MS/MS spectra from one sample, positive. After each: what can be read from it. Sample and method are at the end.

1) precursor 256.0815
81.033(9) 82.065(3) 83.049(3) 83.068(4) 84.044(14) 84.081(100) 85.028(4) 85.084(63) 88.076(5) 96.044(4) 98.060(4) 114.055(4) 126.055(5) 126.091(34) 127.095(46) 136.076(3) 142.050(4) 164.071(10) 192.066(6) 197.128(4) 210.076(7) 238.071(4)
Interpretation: Tentative composition C11H14NO6+. Estimated probability 0.86. RT = 85 s.
Candidates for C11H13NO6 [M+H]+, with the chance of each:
Diroximel, COC(=O)C=CC(=O)OCCN1C(=O)CCC1=O (22%)
none of these (78%)
Peaks:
m/z 81.033 C5H5O+ loss of C6H9NO5
m/z 84.044 C4H6NO+ loss of C7H8O5
m/z 84.081 C5H10N+ loss of C6H4O6
m/z 85.028 C4H5O2+ loss of C7H9NO4
m/z 88.076 C4H10NO+ loss of C7H4O5
m/z 98.060 C5H8NO+ loss of C6H6O5
m/z 114.055 C5H8NO2+ loss of C6H6O4
m/z 126.055 C6H8NO2+ loss of C5H6O4
m/z 126.091 C7H12NO+ loss of C4H2O5
m/z 164.071 C9H10NO2+ loss of C2H4O4
m/z 192.066 C10H10NO3+ loss of CH2O2 + H2O
m/z 210.076 C10H12NO4+ loss of CH2O2
m/z 238.071 C11H12NO5+ loss of H2O

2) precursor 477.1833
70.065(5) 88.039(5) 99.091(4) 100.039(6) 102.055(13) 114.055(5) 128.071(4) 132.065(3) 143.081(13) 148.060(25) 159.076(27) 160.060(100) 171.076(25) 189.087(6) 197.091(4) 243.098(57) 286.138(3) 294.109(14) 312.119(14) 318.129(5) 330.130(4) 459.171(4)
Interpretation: Ion C18H29N4O11+, likely [M+H]+ of C18H28N4O11; structure open. Estimated probability 0.78. RT = 73 s.
Peaks:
m/z 70.065 C4H8N+
m/z 88.039 C3H6NO2+
m/z 100.039 C4H6NO2+
m/z 102.055 C4H8NO2+
m/z 114.055 C5H8NO2+
m/z 143.081 C6H11N2O2+
m/z 148.060 C5H10NO4+
m/z 159.076 C6H11N2O3+
m/z 160.060 C6H10NO4+
m/z 171.076 C7H11N2O3+
m/z 189.087 C7H13N2O4+
m/z 197.091 C9H13N2O3+
m/z 243.098 C10H15N2O5+
m/z 294.109 C15H18O6+•
m/z 312.119 C13H18N3O6+ loss of C5H11NO5
m/z 318.129 C12H20N3O7+ loss of C6H9NO4
m/z 459.171 C18H27N4O10+ loss of H2O

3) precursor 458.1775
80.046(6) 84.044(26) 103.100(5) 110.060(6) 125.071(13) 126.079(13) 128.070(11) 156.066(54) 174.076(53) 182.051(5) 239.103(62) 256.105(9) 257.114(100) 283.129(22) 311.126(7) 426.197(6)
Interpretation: Fragments with one fitting formula: 156.066 C7H10NO3+, 128.070 C6H10NO2+, 125.071 C6H9N2O+, 110.060 C6H8NO+, 84.044 C4H6NO+. RT = 87 s

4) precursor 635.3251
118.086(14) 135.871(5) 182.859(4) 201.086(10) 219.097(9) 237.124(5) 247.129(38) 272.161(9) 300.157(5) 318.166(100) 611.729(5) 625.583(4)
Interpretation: Tentative composition C26H47N6O12+. Another ion of the same compound would help confirm this. Estimated probability 0.71. RT = 114 s.
Peaks:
m/z 118.086 C5H12NO2+
m/z 201.086 C8H13N2O4+
m/z 219.097 C8H15N2O5+
m/z 272.161 C12H22N3O4+
m/z 318.166 C13H24N3O6+

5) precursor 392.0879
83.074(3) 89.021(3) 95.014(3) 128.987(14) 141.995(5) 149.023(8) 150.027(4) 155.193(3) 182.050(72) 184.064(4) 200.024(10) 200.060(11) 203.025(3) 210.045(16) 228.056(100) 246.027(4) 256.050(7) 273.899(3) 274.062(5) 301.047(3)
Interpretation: Likely iron adduct ion: FeC13H24N2O8+. Estimated probability 0.71. RT = 100 s

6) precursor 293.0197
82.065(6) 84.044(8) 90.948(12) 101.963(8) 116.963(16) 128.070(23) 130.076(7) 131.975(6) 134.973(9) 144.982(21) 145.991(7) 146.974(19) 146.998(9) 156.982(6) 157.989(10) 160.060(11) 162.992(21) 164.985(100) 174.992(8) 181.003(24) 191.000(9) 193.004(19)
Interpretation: Fragments with one fitting formula: 84.044 C4H6NO+, 82.065 C5H8N+. RT = 65 s

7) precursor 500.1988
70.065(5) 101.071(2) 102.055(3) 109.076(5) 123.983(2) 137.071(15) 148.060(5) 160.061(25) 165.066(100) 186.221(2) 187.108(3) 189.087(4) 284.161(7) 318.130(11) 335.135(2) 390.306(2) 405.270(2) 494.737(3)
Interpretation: Fragments with one fitting formula: 160.061 C6H10NO4+, 137.071 C7H9N2O+, 109.076 C6H9N2+. Ranked ion formulas (unconfirmed): C20H30N5O10+ 0.23. RT = 92 s

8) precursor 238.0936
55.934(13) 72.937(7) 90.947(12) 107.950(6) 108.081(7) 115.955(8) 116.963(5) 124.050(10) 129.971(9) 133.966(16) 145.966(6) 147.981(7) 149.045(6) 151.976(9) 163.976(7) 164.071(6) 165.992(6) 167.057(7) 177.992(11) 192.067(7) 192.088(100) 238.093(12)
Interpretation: Tentative composition C9H12N5O3+. The call may need more than this one scan. Estimated probability 0.79. RT = 83 s.
Peaks:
m/z 108.081 C7H10N+ loss of C2H2N4O3
m/z 124.050 C5H6N3O+ loss of C4H6N2O2
m/z 149.045 C6H5N4O+ loss of C3H7NO2
m/z 167.057 C6H7N4O2+ loss of C3H5NO
m/z 192.088 C8H10N5O+ loss of CH2O2
m/z 238.093 precursor

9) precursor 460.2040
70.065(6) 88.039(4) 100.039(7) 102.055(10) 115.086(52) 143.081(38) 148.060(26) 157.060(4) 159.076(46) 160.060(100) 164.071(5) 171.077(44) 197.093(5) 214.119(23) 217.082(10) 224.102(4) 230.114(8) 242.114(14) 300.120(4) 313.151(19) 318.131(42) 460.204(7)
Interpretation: Tentative composition C18H30N5O9+. Another ion of the same compound would help confirm this. Estimated probability 0.79. RT = 49 s.
Peaks:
m/z 70.065 C4H8N+
m/z 100.039 C4H6NO2+
m/z 102.055 C4H8NO2+
m/z 115.086 C5H11N2O+
m/z 143.081 C6H11N2O2+
m/z 148.060 C5H10NO4+
m/z 159.076 C6H11N2O3+
m/z 160.060 C6H10NO4+
m/z 164.071 C9H10NO2+
m/z 171.077 C7H11N2O3+
m/z 197.093 C9H13N2O3+
m/z 214.119 C9H16N3O3+
m/z 217.082 C8H13N2O5+
m/z 230.114 C9H16N3O4+
m/z 242.114 C10H16N3O4+
m/z 313.151 C15H23NO6+•
m/z 460.204 precursor

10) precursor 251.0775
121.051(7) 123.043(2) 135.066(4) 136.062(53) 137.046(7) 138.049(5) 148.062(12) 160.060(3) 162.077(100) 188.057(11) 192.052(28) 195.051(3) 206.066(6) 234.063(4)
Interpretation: Fragments with one fitting formula: 148.062 C6H6N5+, 137.046 C5H5N4O+, 121.051 C5H5N4+. RT = 109 s

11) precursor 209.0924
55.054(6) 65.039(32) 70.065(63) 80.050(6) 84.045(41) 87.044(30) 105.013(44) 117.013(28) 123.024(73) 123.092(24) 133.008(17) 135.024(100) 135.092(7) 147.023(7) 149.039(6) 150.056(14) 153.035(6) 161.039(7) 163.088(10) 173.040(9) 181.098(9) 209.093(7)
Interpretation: Composition C10H13N2O3+; not identified further. A better scan would help confirm this. RT = 77 s

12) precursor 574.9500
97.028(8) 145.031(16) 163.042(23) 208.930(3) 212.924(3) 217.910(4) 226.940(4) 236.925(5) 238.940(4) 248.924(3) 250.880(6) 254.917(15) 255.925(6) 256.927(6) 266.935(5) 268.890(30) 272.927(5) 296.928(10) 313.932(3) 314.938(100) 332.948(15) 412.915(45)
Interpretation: Reads as inorganic or metal-containing ion. Estimated probability 0.80. RT = 70 s

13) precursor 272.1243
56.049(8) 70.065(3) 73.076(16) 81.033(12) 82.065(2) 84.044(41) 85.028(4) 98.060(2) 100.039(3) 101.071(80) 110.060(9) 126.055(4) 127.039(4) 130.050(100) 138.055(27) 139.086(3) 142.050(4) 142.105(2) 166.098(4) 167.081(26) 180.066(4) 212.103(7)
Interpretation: Ion C11H18N3O5+, likely [M+H]+ of C11H17N3O5; structure open. Estimated probability 0.80. RT = 69 s.
Peaks:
m/z 56.049 C3H6N+
m/z 73.076 C3H9N2+ loss of C8H9NO5
m/z 81.033 C5H5O+ loss of C6H13N3O4
m/z 84.044 C4H6NO+ loss of C7H12N2O4
m/z 85.028 C4H5O2+ loss of C7H13N3O3
m/z 101.071 C4H9N2O+ loss of C7H9NO4
m/z 110.060 C6H8NO+ loss of C5H10N2O4
m/z 126.055 C6H8NO2+ loss of C5H10N2O3
m/z 130.050 C5H8NO3+ loss of C6H10N2O2
m/z 138.055 C7H8NO2+ loss of C4H10N2O3
m/z 142.050 C6H8NO3+ loss of C5H10N2O2
m/z 166.098 C8H12N3O+ loss of C3H6O4
m/z 167.081 C8H11N2O2+ loss of C3H7NO3
m/z 212.103 C9H14N3O3+ loss of C2H4O2

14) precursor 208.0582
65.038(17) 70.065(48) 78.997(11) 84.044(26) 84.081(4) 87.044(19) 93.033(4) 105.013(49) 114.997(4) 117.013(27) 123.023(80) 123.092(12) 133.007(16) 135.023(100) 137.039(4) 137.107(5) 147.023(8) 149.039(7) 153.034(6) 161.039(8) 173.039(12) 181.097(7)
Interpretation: Composition C8H11NNaO4+; not identified further. Another ion of the same compound would help confirm this. Much of the strong signal is not assigned to this ion. RT = 82 s

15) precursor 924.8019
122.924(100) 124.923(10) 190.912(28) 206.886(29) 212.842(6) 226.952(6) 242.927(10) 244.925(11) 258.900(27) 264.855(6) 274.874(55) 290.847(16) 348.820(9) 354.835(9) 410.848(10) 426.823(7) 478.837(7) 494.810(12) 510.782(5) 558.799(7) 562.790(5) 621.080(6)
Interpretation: Tentative composition C59H106NO6+. Much of the strong signal is not assigned to this ion. RT = 46 s

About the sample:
Organism: Amycolatopsis japonicum
Acquired on: Orbitrap ID-X
Preparation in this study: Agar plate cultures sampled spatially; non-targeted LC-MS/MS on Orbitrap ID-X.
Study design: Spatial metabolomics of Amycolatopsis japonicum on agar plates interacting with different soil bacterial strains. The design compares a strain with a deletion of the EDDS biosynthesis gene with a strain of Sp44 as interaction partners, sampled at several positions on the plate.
Genotype: EDDS gene deletion mutant
Setting: agar plate
Study: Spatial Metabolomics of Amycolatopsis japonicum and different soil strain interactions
